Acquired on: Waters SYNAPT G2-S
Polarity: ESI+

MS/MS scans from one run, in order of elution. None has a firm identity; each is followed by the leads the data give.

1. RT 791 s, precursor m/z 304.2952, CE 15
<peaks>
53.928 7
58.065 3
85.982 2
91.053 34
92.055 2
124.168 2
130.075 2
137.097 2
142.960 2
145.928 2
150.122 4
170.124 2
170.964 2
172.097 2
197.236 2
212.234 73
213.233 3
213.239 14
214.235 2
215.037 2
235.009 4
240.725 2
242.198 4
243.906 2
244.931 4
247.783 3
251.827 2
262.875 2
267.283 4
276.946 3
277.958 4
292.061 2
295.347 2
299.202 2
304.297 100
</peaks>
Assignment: Ranked ion formulas (unconfirmed): C16H38N3O2+ (44% of fragment height). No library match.

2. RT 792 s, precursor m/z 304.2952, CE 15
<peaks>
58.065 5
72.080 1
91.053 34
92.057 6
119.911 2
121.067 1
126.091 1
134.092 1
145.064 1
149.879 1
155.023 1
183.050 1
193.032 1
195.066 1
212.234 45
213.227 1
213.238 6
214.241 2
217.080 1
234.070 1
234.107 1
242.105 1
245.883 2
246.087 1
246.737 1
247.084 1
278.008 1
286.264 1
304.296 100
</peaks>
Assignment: Ranked ion formulas (unconfirmed): C16H38N3O2+ (58% of fragment height). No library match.

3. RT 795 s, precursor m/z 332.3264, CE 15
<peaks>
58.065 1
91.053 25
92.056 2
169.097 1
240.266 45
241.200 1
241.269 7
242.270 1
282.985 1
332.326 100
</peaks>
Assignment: Likely Benzyl-dimethyl-tetradecylammonium, CCCCCCCCCCCCCC[N+](C)(C)Cc1ccccc1 or a close isomer (C23H42N, [M]+). Class: Benzene and substituted derivatives. This scan alone may not settle the call.
Possible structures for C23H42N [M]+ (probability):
  Benzyl-dimethyl-tetradecylammonium, CCCCCCCCCCCCCC[N+](C)(C)Cc1ccccc1 (0.90)
  other (0.10)
Peaks:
  91.053 = C7H7+
  240.266 = C16H34N+ loss of C7H8

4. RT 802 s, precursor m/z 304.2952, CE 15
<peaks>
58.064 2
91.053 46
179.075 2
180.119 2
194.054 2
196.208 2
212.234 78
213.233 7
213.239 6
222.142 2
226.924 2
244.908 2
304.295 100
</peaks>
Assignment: Ranked ion formulas (unconfirmed): C16H38N3O2+ (54% of fragment height). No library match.

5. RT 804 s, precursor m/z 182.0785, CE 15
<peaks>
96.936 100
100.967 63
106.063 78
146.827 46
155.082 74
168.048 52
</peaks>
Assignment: Best ion formula, uncertain: C9H12NO3+. This scan alone may not settle the call. Some main peaks are unassigned, so the spectrum may be mixed.

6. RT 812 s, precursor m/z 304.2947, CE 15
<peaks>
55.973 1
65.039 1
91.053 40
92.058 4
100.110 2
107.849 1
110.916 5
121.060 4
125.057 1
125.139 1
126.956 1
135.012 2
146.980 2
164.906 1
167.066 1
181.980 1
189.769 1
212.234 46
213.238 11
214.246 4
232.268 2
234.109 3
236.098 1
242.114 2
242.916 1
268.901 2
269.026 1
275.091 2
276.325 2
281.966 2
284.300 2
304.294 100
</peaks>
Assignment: Ranked ion formulas (unconfirmed): C16H38N3O2+ (42% of fragment height). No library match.

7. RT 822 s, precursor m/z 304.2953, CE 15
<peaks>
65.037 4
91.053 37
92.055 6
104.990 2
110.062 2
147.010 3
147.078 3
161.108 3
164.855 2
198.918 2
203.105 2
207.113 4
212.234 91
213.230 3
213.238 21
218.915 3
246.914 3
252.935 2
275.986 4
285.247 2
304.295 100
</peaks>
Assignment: Ranked ion formulas (unconfirmed): C16H38N3O2+ (46% of fragment height). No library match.

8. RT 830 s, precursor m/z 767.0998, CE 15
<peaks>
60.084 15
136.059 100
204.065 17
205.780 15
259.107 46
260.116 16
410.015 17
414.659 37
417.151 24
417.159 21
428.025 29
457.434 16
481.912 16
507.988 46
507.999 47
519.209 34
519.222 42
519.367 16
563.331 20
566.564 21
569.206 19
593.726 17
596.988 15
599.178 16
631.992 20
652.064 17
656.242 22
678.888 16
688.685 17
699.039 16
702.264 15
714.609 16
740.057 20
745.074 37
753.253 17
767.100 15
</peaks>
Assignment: Reads as multiply charged ion. This ion alone may not settle the call.

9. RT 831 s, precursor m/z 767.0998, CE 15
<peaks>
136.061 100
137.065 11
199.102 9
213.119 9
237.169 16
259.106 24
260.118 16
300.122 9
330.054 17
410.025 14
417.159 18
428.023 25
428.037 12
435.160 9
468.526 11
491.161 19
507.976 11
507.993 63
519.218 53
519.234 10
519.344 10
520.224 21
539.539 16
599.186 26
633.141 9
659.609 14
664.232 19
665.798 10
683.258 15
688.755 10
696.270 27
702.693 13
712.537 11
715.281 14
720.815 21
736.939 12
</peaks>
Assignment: Reads as multiply charged ion. This ion alone may not settle the call.

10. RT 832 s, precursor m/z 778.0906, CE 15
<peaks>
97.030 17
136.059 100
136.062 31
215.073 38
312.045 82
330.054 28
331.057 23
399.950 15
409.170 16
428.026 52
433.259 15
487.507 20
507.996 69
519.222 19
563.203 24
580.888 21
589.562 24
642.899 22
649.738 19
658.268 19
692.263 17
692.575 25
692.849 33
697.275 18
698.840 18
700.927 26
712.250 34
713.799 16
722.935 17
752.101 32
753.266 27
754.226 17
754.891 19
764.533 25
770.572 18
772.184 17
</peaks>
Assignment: Reads as multiply charged ion. This ion alone may not settle the call. The spectrum may be mixed.

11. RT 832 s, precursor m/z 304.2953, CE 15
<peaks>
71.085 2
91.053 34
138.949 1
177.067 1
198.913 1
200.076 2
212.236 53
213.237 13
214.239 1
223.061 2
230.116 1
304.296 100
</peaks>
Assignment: Benzododecinium, CCCCCCCCCCCC[N+](C)(C)Cc1ccccc1 or a close isomer (C21H38N, [M]+). This scan alone may not settle the call.
Possible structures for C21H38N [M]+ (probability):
  Benzododecinium, CCCCCCCCCCCC[N+](C)(C)Cc1ccccc1 (0.91)
  other (0.09)
Peaks:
  91.053 = C7H7+
  212.236 = C14H30N+ loss of C7H8
  304.296 = precursor

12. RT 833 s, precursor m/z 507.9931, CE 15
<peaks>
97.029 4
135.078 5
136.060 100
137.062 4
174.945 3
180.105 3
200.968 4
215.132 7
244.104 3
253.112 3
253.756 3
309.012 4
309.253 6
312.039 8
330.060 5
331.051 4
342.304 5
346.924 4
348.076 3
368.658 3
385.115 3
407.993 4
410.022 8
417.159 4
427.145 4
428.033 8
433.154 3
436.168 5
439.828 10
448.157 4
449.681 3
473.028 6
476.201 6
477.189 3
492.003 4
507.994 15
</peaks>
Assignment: [M+H]+ of C10H15N5O13P2S; best candidate, uncertain: Phosphoadenosine phosphosulfate, Nc1ncnc2c1ncn2C1OC(COP(=O)(O)OS(=O)(=O)O)C(OP(=O)(O)O)C1O. Class: Purine nucleotides.
Possible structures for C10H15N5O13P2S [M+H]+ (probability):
  Phosphoadenosine phosphosulfate, Nc1ncnc2c1ncn2C1OC(COP(=O)(O)OS(=O)(=O)O)C(OP(=O)(O)O)C1O (0.58)
  Nc1ncnc2c1ncn2C1OC(COP(=O)(O)OP(=O)(O)OS(=O)(=O)O)C(O)C1O (0.05)
  2'-phospho-5'-adenylyl sulfate, Nc1ncnc2c1ncn2C1OC(COP(=O)(O)OS(=O)(=O)O)C(O)C1OP(=O)(O)O (0.04)
  Nc1ncnc2c1ncn2C1OC(COS(=O)(=O)OP(=O)(O)O)C(OP(=O)(O)O)C1O (0.03)
  other (0.30)
Peaks:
  330.060 = C8H16N3O9S+ loss of C2N2O4P2
  507.994 = precursor

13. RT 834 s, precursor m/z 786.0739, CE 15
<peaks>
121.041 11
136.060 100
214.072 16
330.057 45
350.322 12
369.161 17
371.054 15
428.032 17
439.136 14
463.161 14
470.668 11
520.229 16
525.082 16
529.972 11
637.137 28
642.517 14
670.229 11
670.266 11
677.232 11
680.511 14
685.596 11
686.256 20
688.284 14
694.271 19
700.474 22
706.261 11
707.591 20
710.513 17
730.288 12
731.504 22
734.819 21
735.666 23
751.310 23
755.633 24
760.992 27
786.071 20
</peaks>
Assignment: Reads as multiply charged ion. This ion alone may not settle the call. The spectrum may be mixed.

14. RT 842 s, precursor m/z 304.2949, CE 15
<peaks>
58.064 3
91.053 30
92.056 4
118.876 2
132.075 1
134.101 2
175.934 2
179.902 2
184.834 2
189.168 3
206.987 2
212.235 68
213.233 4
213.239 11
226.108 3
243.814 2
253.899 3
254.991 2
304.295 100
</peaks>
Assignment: Ranked ion formulas (unconfirmed): C16H38N3O2+ (49% of fragment height). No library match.

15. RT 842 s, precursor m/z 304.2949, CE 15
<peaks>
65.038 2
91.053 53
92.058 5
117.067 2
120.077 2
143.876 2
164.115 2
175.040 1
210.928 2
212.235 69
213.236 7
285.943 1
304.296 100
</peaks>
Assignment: Ranked ion formulas (unconfirmed): C16H38N3O2+ (59% of fragment height). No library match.

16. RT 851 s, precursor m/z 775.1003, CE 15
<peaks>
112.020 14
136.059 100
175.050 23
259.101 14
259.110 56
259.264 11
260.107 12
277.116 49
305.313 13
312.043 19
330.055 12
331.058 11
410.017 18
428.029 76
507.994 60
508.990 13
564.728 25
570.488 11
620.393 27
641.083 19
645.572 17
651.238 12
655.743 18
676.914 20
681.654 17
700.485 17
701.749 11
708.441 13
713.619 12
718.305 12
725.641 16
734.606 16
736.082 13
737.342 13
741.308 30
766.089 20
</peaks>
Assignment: Reads as multiply charged ion. This ion alone may not settle the call. The spectrum may be mixed.
